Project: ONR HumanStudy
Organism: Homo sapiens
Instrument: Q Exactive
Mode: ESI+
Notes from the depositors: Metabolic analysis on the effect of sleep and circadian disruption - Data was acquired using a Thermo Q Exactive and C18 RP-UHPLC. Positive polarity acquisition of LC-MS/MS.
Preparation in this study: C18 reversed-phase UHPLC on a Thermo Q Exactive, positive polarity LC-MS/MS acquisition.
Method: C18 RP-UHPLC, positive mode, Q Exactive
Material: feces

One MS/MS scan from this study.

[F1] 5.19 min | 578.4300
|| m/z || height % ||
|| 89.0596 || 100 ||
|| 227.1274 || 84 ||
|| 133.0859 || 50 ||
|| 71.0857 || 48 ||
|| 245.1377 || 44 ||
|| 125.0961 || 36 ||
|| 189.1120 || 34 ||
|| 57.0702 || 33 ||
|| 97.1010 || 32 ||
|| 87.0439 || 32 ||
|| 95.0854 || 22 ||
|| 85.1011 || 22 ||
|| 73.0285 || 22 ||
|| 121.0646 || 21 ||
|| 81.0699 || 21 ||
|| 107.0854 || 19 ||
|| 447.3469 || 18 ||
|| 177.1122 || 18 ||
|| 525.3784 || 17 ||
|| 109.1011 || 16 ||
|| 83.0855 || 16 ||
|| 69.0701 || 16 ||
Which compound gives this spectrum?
Tentative formulas, best first: C30H60NO9+, score 0.08. Low-mass fragments fit 109.1011 C8H13+, 107.0854 C8H11+, 97.1010 C7H13+, 95.0854 C7H11+, 89.0596 C4H9O2+, 87.0439 C4H7O2+, 85.1011 C6H13+, 83.0855 C6H11+, 81.0699 C6H9+, 73.0285 C3H5O2+, 71.0857 C5H11+, 69.0701 C5H9+, 57.0702 C4H9+. Often a marker: 89.0596 (polyethylene glycol unit); isomers are possible.
